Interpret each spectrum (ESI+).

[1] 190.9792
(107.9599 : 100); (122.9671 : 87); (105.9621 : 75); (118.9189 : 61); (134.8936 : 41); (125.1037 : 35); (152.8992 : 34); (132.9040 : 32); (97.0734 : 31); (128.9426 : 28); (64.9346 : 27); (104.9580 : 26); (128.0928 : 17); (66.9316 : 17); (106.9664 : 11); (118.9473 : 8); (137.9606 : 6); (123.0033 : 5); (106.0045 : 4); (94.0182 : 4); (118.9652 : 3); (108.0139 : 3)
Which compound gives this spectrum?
Reads as inorganic or metal-containing ion. Estimated probability 0.65. It comes off at 4.0 min.

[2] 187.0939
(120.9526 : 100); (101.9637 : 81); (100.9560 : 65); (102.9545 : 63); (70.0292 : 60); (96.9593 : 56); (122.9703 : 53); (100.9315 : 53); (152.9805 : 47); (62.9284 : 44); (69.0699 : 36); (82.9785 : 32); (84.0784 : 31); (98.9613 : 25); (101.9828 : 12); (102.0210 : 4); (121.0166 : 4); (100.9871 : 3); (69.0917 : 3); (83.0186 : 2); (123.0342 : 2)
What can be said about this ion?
Unassigned. It comes off at 4.3 min.

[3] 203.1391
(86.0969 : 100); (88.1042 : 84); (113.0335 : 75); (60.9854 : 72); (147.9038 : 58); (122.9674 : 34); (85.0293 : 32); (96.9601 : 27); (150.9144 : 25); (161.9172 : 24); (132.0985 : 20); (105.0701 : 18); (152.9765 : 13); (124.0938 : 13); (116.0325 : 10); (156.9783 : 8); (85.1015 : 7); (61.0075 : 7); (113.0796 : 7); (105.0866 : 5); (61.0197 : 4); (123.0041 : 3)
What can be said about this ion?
Ion formula probably C9H19N2O3+. Much of the strong signal is not assigned to this ion. It comes off at 4.7 min.

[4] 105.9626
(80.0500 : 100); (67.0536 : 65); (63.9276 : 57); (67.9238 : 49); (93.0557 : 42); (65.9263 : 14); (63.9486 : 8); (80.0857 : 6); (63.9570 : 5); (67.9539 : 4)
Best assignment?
No annotation. It comes off at 5.1 min.

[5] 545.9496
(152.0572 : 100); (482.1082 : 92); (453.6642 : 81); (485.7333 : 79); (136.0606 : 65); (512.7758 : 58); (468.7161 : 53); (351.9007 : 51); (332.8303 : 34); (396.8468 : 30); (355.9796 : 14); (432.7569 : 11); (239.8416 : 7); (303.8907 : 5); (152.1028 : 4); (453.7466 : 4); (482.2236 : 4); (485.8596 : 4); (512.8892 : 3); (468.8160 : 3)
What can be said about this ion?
Reads as inorganic or metal-containing ion. Estimated probability 0.65. It comes off at 5.8 min.

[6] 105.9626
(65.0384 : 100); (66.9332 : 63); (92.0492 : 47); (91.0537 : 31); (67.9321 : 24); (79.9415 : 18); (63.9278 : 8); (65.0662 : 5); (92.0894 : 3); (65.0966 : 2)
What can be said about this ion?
Not annotated. It comes off at 5.9 min.

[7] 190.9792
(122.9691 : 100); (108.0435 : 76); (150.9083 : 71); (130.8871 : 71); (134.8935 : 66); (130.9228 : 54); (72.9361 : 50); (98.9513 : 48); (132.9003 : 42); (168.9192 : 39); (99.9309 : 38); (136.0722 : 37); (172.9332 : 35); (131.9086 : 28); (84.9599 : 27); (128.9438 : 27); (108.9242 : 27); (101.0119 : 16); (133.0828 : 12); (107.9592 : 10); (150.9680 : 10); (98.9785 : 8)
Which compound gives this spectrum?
Reads as inorganic or metal-containing ion. Estimated probability 0.65. It comes off at 6.0 min.

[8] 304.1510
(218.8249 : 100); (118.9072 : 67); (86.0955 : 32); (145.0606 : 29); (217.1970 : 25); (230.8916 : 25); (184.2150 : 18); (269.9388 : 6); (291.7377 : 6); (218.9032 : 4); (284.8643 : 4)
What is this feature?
Small ions: 145.0606 C5H9N2O3+, 86.0955 C5H12N+. Often a marker: 86.0955 (leucine or isoleucine immonium); isomers are possible. It comes off at 6.6 min.

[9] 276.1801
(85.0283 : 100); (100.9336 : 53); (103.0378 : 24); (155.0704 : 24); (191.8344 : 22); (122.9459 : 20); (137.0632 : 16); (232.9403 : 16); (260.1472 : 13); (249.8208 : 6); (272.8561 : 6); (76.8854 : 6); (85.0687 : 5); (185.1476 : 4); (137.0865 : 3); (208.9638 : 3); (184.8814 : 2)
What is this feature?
Ion formula probably C13H26NO5+. Much of the strong signal is not assigned to this ion. It comes off at 7.1 min.

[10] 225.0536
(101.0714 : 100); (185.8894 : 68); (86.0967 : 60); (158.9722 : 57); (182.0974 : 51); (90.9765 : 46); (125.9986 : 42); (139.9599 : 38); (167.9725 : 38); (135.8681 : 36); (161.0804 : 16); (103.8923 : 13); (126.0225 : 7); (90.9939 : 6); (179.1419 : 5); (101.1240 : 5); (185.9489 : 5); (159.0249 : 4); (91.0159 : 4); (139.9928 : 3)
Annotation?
Small ions: 101.0714 C4H9N2O+, 86.0967 C5H12N+. Often a marker: 86.0967 (leucine or isoleucine immonium); isomers are possible. It comes off at 8.1 min.

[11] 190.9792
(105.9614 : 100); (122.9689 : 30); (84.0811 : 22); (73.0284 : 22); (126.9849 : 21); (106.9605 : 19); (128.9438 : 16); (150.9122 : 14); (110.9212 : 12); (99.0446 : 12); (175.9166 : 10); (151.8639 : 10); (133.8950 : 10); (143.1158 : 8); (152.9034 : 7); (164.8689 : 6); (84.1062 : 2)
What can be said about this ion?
Reads as inorganic or metal-containing ion. Estimated probability 0.65. It comes off at 8.1 min.

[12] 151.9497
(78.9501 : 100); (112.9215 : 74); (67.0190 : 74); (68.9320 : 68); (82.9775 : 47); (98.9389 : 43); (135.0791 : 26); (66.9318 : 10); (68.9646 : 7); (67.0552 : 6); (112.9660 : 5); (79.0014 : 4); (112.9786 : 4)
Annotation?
Reads as inorganic or metal-containing ion. Estimated probability 0.65. It comes off at 8.2 min.

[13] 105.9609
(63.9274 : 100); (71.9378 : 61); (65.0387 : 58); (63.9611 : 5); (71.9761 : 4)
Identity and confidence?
Reads as inorganic or metal-containing ion. Estimated probability 0.65. It comes off at 8.5 min.

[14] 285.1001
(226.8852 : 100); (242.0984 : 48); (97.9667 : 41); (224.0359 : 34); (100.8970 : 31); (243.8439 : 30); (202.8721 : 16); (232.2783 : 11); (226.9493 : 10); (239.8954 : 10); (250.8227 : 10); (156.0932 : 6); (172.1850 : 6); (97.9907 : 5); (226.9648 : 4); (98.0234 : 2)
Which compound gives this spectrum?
Ion formula probably C14H18KN2O2+. This ion alone may not settle the call. Much of the strong signal is not assigned to this ion. It comes off at 8.6 min.

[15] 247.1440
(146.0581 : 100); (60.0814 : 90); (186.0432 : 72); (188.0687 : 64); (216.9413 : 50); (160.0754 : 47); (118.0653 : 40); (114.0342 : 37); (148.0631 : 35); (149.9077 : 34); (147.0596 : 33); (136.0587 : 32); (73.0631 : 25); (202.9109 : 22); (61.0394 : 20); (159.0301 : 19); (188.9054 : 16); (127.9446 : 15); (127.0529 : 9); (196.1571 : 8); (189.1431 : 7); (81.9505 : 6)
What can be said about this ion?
Composition C14H19N2O2+; not identified further. Much of the strong signal is not assigned to this ion. It comes off at 8.6 min.

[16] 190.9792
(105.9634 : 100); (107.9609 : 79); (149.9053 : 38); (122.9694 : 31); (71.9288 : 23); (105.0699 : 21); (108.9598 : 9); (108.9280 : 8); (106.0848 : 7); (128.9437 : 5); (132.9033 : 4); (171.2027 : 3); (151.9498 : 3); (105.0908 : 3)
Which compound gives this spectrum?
Reads as inorganic or metal-containing ion. Estimated probability 0.65. It comes off at 9.0 min.

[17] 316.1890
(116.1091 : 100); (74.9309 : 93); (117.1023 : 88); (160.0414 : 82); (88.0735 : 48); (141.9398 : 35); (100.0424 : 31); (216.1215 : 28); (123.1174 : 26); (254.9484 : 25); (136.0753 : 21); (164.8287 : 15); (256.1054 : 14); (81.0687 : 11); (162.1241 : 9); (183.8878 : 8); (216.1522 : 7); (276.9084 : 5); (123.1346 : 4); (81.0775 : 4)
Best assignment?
Small ions: 123.1174 C9H15+, 117.1023 C5H13N2O+. It comes off at 9.0 min.

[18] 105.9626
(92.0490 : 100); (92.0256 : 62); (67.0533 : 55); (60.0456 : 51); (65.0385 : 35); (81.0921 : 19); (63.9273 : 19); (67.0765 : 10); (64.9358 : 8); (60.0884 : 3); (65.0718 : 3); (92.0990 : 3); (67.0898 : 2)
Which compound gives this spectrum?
No annotation. It comes off at 9.0 min.

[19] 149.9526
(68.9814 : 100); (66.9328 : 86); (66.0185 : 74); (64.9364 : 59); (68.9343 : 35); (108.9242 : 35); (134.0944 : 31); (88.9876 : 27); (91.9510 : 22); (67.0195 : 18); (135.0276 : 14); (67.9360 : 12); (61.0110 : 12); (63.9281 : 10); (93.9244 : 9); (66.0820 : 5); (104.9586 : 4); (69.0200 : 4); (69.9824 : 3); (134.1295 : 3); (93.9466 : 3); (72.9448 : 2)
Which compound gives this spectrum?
Reads as inorganic or metal-containing ion. Estimated probability 0.65. It comes off at 9.0 min.

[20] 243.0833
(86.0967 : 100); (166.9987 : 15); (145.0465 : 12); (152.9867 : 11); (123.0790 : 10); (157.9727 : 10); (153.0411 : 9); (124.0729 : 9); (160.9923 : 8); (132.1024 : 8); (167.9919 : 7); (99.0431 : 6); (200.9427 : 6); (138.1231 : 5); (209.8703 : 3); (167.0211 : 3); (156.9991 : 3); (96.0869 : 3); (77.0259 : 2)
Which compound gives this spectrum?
Unassigned. It comes off at 9.7 min.

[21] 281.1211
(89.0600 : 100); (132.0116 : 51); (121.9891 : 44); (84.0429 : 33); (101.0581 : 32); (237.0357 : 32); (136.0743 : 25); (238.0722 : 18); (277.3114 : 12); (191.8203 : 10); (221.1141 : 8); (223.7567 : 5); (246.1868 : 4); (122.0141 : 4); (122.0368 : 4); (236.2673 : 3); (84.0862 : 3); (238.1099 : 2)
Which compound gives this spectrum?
Losses from the precursor: C6H12O6 to 101.0581. Small ions: 89.0600 C4H9O2+. Often a marker: 89.0600 (polyethylene glycol unit); isomers are possible. It comes off at 9.9 min.

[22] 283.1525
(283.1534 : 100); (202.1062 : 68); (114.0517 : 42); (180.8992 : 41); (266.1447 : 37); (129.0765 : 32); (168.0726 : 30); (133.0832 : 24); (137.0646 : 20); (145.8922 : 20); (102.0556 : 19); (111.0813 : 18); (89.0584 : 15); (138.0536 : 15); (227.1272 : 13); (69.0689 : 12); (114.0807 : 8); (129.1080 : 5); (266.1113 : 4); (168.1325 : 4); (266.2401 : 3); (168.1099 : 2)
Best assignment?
Small ions: 111.0813 C7H11O+, 102.0556 C4H8NO2+. It comes off at 10.1 min.

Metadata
Organism or sample type: Homo sapiens
Acquired on: 6540 Q-TOF LC/MS
Preparation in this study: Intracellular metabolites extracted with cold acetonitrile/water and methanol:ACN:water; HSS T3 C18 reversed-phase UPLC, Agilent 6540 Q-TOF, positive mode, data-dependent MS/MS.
This injection: material: MAIT cells (CD161+ TCR Va7.2+), intracellular extract; time: 16 h; treatment: unstimulated control
Title: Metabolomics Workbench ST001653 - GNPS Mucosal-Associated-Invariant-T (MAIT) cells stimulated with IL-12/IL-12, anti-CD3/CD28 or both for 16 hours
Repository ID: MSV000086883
